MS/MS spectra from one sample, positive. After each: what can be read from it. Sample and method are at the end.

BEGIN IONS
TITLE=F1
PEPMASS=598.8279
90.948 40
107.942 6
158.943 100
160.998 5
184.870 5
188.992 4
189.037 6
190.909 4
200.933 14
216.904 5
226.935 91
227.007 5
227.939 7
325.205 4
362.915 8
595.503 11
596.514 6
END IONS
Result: Likely inorganic or metal-containing ion. (p = 0.80). Retention time: 632 s.

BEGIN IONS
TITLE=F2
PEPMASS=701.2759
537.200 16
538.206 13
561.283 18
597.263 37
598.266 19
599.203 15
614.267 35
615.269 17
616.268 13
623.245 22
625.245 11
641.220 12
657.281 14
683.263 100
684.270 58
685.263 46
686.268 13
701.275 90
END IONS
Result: Precursor loses H2O to 683.263, CO2 to 657.281. Formula: undetermined. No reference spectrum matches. Retention time: 516 s.

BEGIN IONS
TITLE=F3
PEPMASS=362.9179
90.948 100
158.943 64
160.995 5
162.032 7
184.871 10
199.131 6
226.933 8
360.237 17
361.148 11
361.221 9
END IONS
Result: Likely inorganic or metal-containing ion. (p = 0.80). Retention time: 580 s.

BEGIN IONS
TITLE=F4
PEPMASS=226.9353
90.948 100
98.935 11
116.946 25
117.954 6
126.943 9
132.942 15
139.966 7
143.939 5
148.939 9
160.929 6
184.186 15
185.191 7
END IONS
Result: Likely inorganic or metal-containing ion. (p = 0.80). Retention time: 612 s.

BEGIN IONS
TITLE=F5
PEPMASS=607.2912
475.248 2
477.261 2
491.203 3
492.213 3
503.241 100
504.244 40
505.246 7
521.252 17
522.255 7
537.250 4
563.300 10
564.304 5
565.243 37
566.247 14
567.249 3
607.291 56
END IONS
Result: Precursor loses C3H6 to 565.243, CO2 to 563.300. Candidate ion formulas, none certain: C33H44NaO9+ (93% of fragment height). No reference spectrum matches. Retention time: 508 s.

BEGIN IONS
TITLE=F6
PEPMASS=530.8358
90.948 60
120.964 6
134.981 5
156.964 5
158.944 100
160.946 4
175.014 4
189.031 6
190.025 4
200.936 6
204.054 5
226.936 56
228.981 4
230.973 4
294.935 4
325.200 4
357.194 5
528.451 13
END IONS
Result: Likely inorganic or metal-containing ion. (p = 0.80). Retention time: 628 s.

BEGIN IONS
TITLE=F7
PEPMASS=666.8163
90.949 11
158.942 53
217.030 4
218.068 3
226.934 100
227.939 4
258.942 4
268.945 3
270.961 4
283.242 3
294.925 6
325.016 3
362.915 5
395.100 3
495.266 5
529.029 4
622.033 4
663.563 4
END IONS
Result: Likely inorganic or metal-containing ion. (p = 0.80). Retention time: 632 s.

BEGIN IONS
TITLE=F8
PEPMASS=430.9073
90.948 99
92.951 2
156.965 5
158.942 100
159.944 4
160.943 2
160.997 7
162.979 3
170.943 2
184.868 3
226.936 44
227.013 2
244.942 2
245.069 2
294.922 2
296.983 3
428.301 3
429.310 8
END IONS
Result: Likely inorganic or metal-containing ion. (p = 0.80). Retention time: 628 s.

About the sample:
Organism or sample type: Cyanobacteria
MS platform: maXis
Study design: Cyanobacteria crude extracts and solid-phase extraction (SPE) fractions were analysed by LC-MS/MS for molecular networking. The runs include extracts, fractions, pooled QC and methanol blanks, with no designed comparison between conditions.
Method: C18 reversed phase, ESI, maXis Q-TOF
Data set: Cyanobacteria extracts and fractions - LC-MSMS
